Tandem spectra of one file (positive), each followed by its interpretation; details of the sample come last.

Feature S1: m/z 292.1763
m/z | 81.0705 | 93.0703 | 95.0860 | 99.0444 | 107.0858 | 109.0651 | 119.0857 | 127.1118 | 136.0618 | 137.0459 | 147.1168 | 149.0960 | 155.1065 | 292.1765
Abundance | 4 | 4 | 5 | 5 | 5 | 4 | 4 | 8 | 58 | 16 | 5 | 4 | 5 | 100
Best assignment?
The ion is C13H26NO6+. This ion alone may not settle the call. Eluted at 2.8 min.

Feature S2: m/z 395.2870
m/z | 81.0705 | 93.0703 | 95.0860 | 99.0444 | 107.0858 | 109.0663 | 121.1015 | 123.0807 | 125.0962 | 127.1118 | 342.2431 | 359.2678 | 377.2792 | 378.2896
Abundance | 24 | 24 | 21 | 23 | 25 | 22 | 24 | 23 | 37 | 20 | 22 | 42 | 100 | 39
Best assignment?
Small ions: 127.1118 C8H15O+, 107.0858 C8H11+, 99.0444 C5H7O2+, 95.0860 C7H11+, 93.0703 C7H9+, 81.0705 C6H9+. Eluted at 2.9 min.

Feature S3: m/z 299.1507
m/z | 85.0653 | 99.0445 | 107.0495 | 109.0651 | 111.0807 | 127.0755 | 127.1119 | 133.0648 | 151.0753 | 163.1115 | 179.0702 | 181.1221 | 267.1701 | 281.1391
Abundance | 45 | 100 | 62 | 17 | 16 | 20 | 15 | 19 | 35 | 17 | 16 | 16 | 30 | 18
assignment | C5H9O+ | C5H7O2+ | C7H7O+ | C7H9O+ | C7H11O+ | C7H11O2+ | C8H15O+ | C9H9O+ | C9H11O2+ | C11H15O+ | C10H11O3+ | C11H17O2+ | - | C15H21O5+ (loss of H2O)
Best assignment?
Ion C15H23O6+, likely [M+H]+ of C15H22O6; structure open. Eluted at 2.9 min.

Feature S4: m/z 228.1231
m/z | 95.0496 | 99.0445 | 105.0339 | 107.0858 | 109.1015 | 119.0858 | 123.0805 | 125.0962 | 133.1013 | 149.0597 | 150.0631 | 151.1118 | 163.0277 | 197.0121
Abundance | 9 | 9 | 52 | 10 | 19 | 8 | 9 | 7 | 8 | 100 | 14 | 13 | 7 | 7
assignment | C6H7O+ | C5H7O2+ | C7H5O+ | C8H11+ | C8H13+ | C9H11+ | - | - | - | C9H9O2+ (loss of C2H9NO2) | - | C10H15O+ (loss of CH3NO3) | - | -
What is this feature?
Tentatively 2-(2-Hydroxyethoxy)ethyl benzoate, O=C(OCCOCCO)c1ccccc1 (C11H14O4, [M+NH4]+). Likely class: Benzene and substituted derivatives. Eluted at 3.0 min.
Chance of each structure for C11H14O4 [M+NH4]+: 2-(2-Hydroxyethoxy)ethyl benzoate, O=C(OCCOCCO)c1ccccc1, p=0.58; none of these, p=0.42

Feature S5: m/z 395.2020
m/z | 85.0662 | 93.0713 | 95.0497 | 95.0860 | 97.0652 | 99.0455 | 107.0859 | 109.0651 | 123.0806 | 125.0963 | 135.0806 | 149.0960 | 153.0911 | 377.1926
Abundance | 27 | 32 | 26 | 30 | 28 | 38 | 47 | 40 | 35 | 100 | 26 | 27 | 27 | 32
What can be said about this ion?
Mass differences fit H2O to 377.1926. Tentative formulas, best first: C16H31N2O9+ 0.62. If right, neutral C16H30N2O9, [M+H]+. Assuming C16H31N2O9+: fragments: 377.1926 C16H29N2O8+, 153.0911 C9H13O2+, 149.0960 C10H13O+, 109.0651 C7H9O+, 107.0859 C8H11+, 97.0652 C6H9O+, 95.0860 C7H11+, 95.0497 C6H7O+. Eluted at 3.1 min.

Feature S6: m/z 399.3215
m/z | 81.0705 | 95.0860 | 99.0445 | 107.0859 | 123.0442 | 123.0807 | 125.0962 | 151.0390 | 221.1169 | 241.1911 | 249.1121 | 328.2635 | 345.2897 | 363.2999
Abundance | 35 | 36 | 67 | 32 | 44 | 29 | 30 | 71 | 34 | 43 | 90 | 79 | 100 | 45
assignment | C6H9+ | C7H11+ | C5H7O2+ | C8H11+ | C7H7O2+ | - | - | C8H7O3+ | - | C13H25N2O2+ | - | C22H34NO+ (loss of H9NO3) | C22H37N2O+ (loss of 3 H2O) | C22H39N2O2+ (loss of 2 H2O)
Annotation?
Best ion formula, uncertain: C22H43N2O4+. Eluted at 3.2 min.

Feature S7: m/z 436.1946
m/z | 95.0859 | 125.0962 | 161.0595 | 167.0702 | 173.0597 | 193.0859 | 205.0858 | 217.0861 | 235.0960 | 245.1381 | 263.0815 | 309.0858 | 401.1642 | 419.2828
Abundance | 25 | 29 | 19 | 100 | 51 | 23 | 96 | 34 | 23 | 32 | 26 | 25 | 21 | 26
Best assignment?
Small ions: 95.0859 C7H11+. Eluted at 3.5 min.

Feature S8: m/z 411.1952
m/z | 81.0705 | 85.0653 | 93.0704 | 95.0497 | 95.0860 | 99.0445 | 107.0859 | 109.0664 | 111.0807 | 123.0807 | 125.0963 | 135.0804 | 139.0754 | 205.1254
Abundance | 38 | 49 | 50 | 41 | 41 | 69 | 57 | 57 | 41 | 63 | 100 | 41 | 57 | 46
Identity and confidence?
Small ions: 111.0807 C7H11O+, 107.0859 C8H11+, 99.0445 C5H7O2+, 95.0860 C7H11+, 95.0497 C6H7O+, 93.0704 C7H9+, 85.0653 C5H9O+, 81.0705 C6H9+. Tentative formulas, best first: C20H31N2O5S+ 0.24. Eluted at 3.5 min.

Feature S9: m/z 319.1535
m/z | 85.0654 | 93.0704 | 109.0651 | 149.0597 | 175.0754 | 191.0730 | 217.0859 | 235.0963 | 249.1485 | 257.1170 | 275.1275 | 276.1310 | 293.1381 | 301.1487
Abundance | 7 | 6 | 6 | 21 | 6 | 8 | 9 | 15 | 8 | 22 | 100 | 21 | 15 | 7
assignment | C5H9O+ | C7H9+ | C7H9O+ | C9H9O2+ | C11H11O2+ | - | C13H13O3+ | C13H15O4+ (loss of C5H8O) | C15H21O3+ (loss of C3H2O2) | C16H17O3+ (loss of C2H6O2) | C16H19O4+ (loss of C2H4O) | - | C16H21O5+ (loss of C2H2) | -
Identity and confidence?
Best ion formula, uncertain: C18H23O5+. Eluted at 3.6 min.

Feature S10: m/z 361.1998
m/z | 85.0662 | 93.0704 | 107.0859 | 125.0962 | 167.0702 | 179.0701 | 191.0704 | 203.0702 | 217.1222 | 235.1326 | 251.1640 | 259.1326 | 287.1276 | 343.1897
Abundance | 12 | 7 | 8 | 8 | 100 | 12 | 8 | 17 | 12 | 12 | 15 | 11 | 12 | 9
assignment | - | C7H9+ | C8H11+ | - | C9H11O3+ | C10H11O3+ | C11H11O3+ | C12H11O3+ | C14H17O2+ | C14H19O3+ | C15H23O3+ | C16H19O3+ | C17H19O4+ (loss of C4H10O) | C21H27O4+ (loss of H2O)
What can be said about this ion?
Best ion formula, uncertain: C21H29O5+. A better scan would help confirm this. Eluted at 3.8 min.

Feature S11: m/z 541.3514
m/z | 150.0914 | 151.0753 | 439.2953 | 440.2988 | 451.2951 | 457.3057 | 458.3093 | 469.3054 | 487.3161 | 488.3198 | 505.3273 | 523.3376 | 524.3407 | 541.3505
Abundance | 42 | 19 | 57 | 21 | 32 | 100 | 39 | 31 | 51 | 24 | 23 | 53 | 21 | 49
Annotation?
Small ions: 150.0914 C9H12NO+. Eluted at 3.8 min.

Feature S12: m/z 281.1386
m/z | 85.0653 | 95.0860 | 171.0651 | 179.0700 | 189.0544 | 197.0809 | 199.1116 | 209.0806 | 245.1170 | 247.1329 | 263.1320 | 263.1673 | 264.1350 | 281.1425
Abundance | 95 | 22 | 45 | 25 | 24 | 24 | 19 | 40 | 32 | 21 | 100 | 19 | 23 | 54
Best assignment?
Mass differences fit 2 H2O to 245.1170. Small ions: 95.0860 C7H11+, 85.0653 C5H9O+. Eluted at 3.8 min.

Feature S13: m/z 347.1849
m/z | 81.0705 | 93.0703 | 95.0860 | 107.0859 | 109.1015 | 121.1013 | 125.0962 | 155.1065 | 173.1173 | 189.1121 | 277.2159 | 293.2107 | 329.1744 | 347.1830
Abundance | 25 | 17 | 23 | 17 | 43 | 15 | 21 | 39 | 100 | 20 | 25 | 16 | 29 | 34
assignment | C6H9+ | C7H9+ | C7H11+ | C8H11+ | C8H13+ | - | - | C9H15O2+ | C9H17O3+ | C9H17O4+ | - | - | - | C18H28NaO5+ precursor
What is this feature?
Best ion formula, uncertain: C18H28NaO5+. Eluted at 3.9 min.

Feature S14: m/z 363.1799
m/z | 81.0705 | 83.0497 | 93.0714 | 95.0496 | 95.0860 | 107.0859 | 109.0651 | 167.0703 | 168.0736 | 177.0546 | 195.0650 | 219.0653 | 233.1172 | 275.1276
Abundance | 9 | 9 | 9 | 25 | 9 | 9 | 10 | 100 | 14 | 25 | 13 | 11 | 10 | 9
assignment | C6H9+ | C5H7O+ | - | C6H7O+ | C7H11+ | C8H11+ | C7H9O+ | C9H11O3+ | - | C10H9O3+ | C10H11O4+ | C12H11O4+ | C14H17O3+ | C16H19O4+ (loss of C4H8O2)
Which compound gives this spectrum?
Best ion formula, uncertain: C20H27O6+. The call may need more than this one scan. Eluted at 3.9 min.

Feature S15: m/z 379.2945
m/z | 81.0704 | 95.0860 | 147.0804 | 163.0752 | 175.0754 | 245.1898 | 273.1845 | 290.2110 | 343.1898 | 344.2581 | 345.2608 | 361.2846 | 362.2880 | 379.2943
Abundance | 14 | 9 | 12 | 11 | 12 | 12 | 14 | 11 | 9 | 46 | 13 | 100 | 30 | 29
assignment | C6H9+ | C7H11+ | C10H11O+ | C10H11O2+ | C11H11O2+ | C17H25O+ | - | C18H28NO2+ (loss of C4H11NO) | - | C22H34NO2+ (loss of H2O + NH3) | - | C22H37N2O2+ (loss of H2O) | - | C22H39N2O3+ precursor
What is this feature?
Ion C22H39N2O3+, likely [M+H]+ of C22H38N2O3; structure open. Eluted at 4.0 min.

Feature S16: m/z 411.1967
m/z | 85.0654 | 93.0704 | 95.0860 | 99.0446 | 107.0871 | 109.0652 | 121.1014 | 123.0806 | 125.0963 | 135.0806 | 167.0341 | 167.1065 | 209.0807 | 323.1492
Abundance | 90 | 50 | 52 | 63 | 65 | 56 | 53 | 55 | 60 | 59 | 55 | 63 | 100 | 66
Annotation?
Small ions: 109.0652 C7H9O+, 99.0446 C5H7O2+, 95.0860 C7H11+, 93.0704 C7H9+, 85.0654 C5H9O+. Eluted at 4.1 min.

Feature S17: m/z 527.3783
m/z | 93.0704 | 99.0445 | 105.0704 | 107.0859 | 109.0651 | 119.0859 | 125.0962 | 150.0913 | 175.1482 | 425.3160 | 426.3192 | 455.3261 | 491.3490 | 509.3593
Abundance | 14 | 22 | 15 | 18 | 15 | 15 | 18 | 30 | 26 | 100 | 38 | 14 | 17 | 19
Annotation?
Best ion formula, uncertain: C26H55O10+. This ion alone may not settle the call. Eluted at 4.1 min.

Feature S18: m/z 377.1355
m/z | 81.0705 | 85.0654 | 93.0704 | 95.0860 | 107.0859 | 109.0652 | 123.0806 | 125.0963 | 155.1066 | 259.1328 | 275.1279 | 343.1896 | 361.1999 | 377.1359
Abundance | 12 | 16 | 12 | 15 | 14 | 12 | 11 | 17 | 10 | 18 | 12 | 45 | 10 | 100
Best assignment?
Small ions: 109.0652 C7H9O+, 107.0859 C8H11+, 95.0860 C7H11+, 93.0704 C7H9+, 85.0654 C5H9O+, 81.0705 C6H9+. Eluted at 4.2 min.

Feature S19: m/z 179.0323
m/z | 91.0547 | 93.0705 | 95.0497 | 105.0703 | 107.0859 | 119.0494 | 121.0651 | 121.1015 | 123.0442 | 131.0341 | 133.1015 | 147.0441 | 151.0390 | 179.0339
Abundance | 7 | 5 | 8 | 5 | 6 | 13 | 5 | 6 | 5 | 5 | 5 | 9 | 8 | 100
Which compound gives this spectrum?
Small ions: 131.0341 C5H7O4+, 123.0442 C7H7O2+, 95.0497 C6H7O+. Eluted at 4.2 min.

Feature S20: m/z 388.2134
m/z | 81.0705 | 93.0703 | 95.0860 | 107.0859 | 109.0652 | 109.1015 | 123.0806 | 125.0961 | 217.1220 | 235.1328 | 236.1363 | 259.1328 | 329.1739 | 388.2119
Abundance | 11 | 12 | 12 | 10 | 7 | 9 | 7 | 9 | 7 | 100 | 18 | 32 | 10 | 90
assignment | C6H9+ | C7H9+ | C7H11+ | C8H11+ | C7H9O+ | C8H13+ | - | - | C14H17O2+ | C14H19O3+ | - | C16H19O3+ | C20H25O4+ (loss of C2H5NO) | C22H30NO5+ precursor
Best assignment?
Best ion formula, uncertain: C22H30NO5+. This ion alone may not settle the call. Eluted at 4.2 min.

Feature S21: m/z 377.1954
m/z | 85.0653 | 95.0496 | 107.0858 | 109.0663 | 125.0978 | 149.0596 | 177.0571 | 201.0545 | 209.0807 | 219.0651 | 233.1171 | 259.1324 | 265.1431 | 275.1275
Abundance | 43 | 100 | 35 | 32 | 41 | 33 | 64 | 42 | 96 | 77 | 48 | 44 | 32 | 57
assignment | C5H9O+ | C6H7O+ | C8H11+ | - | - | C9H9O2+ | - | C12H9O3+ | C11H13O4+ | C12H11O4+ | C14H17O3+ | C16H19O3+ | C15H21O4+ | C16H19O4+
Annotation?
Ion C21H29O6+, likely [M+H]+ of C21H28O6; structure open. Eluted at 4.2 min.

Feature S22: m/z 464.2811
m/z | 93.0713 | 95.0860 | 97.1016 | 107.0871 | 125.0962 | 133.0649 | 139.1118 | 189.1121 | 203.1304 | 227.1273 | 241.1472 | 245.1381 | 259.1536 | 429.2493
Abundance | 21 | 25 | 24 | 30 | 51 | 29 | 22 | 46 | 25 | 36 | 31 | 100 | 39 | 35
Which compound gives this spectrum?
Small ions: 139.1118 C9H15O+, 97.1016 C7H13+, 95.0860 C7H11+. Eluted at 4.2 min.

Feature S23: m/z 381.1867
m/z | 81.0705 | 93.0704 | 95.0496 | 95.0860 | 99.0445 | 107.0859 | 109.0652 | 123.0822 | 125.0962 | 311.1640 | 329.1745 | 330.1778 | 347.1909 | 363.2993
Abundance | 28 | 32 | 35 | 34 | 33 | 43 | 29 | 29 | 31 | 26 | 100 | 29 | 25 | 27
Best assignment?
Small ions: 109.0652 C7H9O+, 107.0859 C8H11+, 99.0445 C5H7O2+, 95.0860 C7H11+, 95.0496 C6H7O+, 93.0704 C7H9+, 81.0705 C6H9+. Eluted at 4.2 min.

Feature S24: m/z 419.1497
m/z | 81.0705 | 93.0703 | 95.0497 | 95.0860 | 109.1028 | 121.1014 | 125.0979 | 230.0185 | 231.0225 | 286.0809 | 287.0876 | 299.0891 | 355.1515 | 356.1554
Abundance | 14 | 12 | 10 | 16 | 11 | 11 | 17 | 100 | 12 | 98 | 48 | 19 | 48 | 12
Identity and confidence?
Small ions: 95.0860 C7H11+, 95.0497 C6H7O+, 93.0703 C7H9+, 81.0705 C6H9+. Eluted at 4.4 min.

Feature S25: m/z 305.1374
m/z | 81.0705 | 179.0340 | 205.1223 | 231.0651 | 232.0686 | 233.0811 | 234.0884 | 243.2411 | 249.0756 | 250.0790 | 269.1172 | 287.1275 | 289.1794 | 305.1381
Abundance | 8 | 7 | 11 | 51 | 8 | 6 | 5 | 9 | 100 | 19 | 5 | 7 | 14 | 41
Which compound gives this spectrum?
Best ion formula, uncertain: C15H22NaO5+. This ion alone may not settle the call. Eluted at 4.4 min.

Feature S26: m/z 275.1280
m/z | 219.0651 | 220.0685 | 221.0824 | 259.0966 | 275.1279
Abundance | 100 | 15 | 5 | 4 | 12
assignment | C12H11O4+ (loss of C4H8) | - | - | C15H15O4+ (loss of CH4) | C16H19O4+ precursor
Annotation?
Ion C16H19O4+, likely [M+H]+ of C16H18O4; structure open. Eluted at 4.5 min.

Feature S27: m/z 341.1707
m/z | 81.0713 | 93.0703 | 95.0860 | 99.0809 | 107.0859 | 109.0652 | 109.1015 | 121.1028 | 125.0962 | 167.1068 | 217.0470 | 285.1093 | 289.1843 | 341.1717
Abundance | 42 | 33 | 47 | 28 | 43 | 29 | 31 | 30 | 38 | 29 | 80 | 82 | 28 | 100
assignment | - | C7H9+ | C7H11+ | C6H11O+ | C8H11+ | C7H9O+ | C8H13+ | - | - | C10H15O2+ | C10H10NaO4+ | C15H18NaO4+ (loss of C4H8) | - | C19H26NaO4+ precursor
Annotation?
Best ion formula, uncertain: C19H26NaO4+. This ion alone may not settle the call. Eluted at 4.5 min.

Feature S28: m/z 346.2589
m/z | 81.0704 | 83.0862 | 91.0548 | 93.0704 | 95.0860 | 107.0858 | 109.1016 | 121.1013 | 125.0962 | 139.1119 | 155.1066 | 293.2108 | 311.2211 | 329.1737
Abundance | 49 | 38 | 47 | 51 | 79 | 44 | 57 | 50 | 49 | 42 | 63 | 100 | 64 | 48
assignment | C6H9+ | C6H11+ | C7H7+ | C7H9+ | C7H11+ | C8H11+ | C8H13+ | - | - | C9H15O+ | C9H15O2+ | C18H29O3+ (loss of 2 H2O + NH3) | C18H31O4+ (loss of H2O + NH3) | -
Annotation?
Best ion formula, uncertain: C18H36NO5+. Eluted at 4.6 min.

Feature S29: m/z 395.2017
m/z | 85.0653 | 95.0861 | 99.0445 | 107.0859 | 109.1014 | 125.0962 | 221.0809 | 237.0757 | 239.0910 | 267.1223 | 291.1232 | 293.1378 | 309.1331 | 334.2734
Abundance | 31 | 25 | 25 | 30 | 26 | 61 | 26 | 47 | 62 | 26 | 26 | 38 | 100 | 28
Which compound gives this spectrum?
Small ions: 109.1014 C8H13+, 107.0859 C8H11+, 99.0445 C5H7O2+, 95.0861 C7H11+, 85.0653 C5H9O+. Eluted at 4.6 min.

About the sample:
Listed for the study as a whole: Homo sapiens, environmental samples
Mass spectrometer: Orbitrap (Q-Exactive)
Preparation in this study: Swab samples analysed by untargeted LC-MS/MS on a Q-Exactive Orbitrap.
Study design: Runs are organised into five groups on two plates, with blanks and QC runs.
Material: swab
Accession: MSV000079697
